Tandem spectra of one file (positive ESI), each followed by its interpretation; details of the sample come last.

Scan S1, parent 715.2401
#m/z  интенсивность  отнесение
137.060  11  C8H9O2+
167.078  12
185.087  14
346.135  11  C26H18O+•
365.136  23
369.114  100  C15H22NaO9+
370.117  20
371.167  10  C16H28NaO8+
387.120  15
392.006  11
425.166  11  C17H29O12+
522.162  12
561.203  10  C21H37O17+
687.042  10
What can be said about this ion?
Best ion formula, uncertain: C30H44NaO18+. tR 116 s.

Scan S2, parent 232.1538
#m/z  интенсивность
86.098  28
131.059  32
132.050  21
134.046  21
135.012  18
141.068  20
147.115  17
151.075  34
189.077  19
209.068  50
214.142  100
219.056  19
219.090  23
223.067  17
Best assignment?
Best ion formula, uncertain: C11H22NO4+. Much of the strong signal is not assigned to this ion. tR 145 s.

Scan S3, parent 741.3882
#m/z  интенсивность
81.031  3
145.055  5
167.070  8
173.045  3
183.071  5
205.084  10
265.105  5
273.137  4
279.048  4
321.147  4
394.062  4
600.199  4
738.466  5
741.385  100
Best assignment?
Small ions: 167.070 C9H11O3+. tR 176 s.

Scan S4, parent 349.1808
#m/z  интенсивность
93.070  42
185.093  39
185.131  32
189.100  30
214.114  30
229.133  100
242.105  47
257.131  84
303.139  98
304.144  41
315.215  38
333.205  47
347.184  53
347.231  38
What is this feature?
Precursor loses C2H6O to 303.139. Small ions: 93.070 C7H9+. tR 208 s.

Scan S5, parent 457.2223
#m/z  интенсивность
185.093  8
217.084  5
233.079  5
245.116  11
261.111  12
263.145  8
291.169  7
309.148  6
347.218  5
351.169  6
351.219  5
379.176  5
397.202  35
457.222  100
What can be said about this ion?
Best ion formula, uncertain: C26H33O7+. A better scan would help confirm this. tR 232 s.

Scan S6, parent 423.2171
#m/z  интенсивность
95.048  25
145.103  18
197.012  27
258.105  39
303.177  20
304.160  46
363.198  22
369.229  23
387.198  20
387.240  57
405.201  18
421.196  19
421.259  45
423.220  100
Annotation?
Precursor loses HCl to 387.240. tR 242 s.

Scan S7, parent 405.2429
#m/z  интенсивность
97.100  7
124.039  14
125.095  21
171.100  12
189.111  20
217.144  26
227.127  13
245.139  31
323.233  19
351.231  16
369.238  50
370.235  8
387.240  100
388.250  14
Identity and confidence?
Best ion formula, uncertain: C21H35F2O5+. A better scan would help confirm this. Much of the strong signal is not assigned to this ion. tR 243 s.

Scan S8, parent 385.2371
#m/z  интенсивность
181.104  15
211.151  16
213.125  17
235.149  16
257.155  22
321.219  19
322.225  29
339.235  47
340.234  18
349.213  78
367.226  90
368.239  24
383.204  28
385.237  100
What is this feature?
Ion formula C24H33O4+; adduct and structure open. tR 245 s.

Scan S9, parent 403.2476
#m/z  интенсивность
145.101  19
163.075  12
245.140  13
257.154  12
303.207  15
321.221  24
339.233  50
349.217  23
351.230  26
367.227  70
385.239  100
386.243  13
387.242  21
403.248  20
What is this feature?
Best ion formula, uncertain: C24H35O5+. Another ion of the same compound would help confirm this. tR 246 s.

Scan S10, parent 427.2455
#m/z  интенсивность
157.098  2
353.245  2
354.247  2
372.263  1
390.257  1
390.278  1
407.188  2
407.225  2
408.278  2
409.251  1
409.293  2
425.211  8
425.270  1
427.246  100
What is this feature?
Ion formula C24H36NaO5+; adduct and structure open. Another ion of the same compound would help confirm this. tR 254 s.

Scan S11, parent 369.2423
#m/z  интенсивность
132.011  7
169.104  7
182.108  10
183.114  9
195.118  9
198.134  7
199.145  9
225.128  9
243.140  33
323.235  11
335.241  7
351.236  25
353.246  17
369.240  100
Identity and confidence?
Ion formula C24H33O3+; adduct and structure open. May be an in-source fragment. tR 254 s.

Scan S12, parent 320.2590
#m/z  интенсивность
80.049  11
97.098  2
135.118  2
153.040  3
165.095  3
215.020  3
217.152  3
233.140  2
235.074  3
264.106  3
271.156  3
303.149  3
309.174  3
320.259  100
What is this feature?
Small ions: 80.049 C5H6N+. tR 256 s.

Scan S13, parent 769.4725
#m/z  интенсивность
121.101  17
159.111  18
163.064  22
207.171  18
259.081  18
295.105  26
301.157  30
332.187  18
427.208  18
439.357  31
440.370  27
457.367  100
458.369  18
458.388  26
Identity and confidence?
Small ions: 121.101 C9H13+. tR 264 s.

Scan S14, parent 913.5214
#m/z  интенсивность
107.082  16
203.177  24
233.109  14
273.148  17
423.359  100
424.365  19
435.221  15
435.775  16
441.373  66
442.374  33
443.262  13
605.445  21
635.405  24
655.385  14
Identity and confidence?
No annotation. tR 281 s.

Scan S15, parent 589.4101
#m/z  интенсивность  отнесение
123.117  13  C9H15+
193.158  14  C13H21O+
215.176  14
227.128  21  C12H19O4+
227.182  16
245.190  16  C17H25O+
343.162  14
409.345  14  C29H45O+
421.345  73  C30H45O+
422.350  32
439.299  14
439.356  100  C30H47O2+
440.361  44
571.407  14
What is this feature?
Best ion formula, uncertain: C35H57O7+. tR 284 s.
Possible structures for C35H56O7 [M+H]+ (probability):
- CC1(C)CCC2(C(=O)O)CCC3(C)C(C=CC4C5(C)CCC(OC6OC(CO)C(O)C6O)C(C)(C)C5CCC43C)C2C1 (0.14)
- none of these (0.86)

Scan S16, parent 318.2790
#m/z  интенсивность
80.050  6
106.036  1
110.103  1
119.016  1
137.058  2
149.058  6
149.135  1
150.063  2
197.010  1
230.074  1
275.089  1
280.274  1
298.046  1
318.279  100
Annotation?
Best ion formula, uncertain: C21H36NO+. tR 285 s.

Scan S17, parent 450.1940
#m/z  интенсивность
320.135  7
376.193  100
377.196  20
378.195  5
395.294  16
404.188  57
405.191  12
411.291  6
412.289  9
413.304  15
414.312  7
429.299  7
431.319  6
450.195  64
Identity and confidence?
Precursor loses CH2O2 to 404.188, C2H2O3 to 376.193. tR 304 s.

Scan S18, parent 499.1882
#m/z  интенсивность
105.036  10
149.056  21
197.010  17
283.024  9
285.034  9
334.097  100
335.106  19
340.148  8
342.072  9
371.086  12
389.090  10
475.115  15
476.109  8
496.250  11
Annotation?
Unassigned. tR 324 s.

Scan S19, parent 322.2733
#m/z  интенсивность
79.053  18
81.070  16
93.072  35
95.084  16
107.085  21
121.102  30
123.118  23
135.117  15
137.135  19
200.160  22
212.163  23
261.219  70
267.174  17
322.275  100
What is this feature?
Best ion formula, uncertain: C20H36NO2+. Much of the strong signal is not assigned to this ion. tR 361 s.

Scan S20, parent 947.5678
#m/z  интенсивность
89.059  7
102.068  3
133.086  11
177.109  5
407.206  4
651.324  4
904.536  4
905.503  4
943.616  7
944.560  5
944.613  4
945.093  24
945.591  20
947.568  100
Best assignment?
Small ions: 133.086 C6H13O3+, 89.059 C4H9O2+. tR 363 s.

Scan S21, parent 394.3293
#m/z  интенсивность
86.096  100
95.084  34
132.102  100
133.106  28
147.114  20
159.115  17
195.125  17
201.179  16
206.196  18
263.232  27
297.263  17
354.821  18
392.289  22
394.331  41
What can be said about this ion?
Ion formula C24H44NO3+; adduct and structure open. A better scan would help confirm this. tR 437 s.

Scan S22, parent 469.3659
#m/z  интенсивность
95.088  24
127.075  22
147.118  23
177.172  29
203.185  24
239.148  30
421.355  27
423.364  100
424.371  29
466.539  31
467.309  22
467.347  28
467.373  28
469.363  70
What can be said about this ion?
Small ions: 127.075 C7H11O2+. tR 438 s.

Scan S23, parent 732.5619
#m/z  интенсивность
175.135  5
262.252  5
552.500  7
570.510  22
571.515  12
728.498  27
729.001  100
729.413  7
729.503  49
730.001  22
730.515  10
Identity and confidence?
Ion formula C40H78NO10+; adduct and structure open. Much of the strong signal is not assigned to this ion. tR 497 s.

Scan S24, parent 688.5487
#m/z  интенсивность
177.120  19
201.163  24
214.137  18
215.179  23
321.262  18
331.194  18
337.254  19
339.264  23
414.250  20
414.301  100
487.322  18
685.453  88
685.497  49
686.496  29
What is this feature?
Best ion formula, uncertain: C42H74NO6+. tR 530 s.

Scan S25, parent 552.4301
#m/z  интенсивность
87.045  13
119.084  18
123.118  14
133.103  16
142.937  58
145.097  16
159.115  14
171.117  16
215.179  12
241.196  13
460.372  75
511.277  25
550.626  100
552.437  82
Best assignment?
Small ions: 171.117 C13H15+, 145.097 C6H13N2O2+. tR 587 s.

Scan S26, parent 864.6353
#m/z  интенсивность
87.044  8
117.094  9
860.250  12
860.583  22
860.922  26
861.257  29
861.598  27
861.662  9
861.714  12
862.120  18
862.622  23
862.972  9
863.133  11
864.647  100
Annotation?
Small ions: 87.044 C4H7O2+. tR 593 s.

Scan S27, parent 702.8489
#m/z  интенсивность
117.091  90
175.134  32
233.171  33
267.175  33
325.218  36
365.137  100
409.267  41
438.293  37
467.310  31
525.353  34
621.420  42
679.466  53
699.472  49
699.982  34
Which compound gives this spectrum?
Small ions: 117.091 C6H13O2+. tR 630 s.

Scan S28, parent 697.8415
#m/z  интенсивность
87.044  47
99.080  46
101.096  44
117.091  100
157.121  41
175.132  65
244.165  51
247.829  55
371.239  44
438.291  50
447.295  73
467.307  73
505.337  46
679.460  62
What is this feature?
Small ions: 117.091 C6H13O2+, 101.096 C6H13O+, 87.044 C4H7O2+. tR 635 s.

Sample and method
Organism or sample type: Homo sapiens
MS platform: maXis
Sample: material: feces
Data set: Danone fermentation study
